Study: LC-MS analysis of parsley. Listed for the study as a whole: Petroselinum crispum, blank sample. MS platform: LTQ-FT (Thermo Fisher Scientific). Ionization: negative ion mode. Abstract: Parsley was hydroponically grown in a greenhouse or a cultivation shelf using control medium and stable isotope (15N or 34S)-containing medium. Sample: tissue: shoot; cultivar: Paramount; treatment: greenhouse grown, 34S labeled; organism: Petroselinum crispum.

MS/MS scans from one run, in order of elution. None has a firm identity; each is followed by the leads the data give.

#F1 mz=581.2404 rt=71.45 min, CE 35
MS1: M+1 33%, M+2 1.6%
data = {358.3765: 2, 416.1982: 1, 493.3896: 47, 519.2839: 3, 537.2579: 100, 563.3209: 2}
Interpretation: Ion formula probably C33H33N4O6-. This scan alone may not settle the call.

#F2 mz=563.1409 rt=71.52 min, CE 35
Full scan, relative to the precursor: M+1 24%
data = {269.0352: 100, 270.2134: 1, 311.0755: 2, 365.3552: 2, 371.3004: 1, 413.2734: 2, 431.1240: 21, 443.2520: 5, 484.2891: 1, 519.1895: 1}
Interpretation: Ion formula probably C26H27O14-. This scan alone may not settle the call. Much of the strong signal is not assigned to this ion.

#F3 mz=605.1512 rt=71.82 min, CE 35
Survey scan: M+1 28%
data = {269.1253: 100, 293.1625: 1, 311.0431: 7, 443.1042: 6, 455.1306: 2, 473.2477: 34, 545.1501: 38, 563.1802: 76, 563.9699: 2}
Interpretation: Composition C28H29O15-; not identified further. This scan alone may not settle the call.

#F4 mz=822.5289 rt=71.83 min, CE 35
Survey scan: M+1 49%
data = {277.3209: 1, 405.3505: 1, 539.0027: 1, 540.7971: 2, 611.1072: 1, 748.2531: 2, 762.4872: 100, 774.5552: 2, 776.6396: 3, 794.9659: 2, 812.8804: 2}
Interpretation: A weak lead: PC 36:6, C44H76NO8P, [M+HCOO]-.
Fragment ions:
762.4872 C43H71O9P-•

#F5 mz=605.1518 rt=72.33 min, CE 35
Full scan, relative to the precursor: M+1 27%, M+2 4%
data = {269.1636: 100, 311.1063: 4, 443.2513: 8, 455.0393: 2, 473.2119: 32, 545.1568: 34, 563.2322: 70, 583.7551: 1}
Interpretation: Composition C28H29O15-; not identified further. This scan alone may not settle the call. Much of the strong signal is not assigned to this ion.

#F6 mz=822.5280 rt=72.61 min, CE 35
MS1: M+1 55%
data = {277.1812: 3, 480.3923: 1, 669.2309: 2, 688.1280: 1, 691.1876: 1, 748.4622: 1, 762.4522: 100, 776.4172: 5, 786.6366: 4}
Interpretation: Ion formula probably C45H77NO10P-.

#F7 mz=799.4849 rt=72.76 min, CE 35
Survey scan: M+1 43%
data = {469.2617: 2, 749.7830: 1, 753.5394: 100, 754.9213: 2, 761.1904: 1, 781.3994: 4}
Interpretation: Ion formula probably C42H71O14-. Much of the strong signal is not assigned to this ion.

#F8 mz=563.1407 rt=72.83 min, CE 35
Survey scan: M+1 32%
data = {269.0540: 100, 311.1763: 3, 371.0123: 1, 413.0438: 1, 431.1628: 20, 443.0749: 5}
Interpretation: Ion formula probably C26H27O14-. This scan alone may not settle the call.
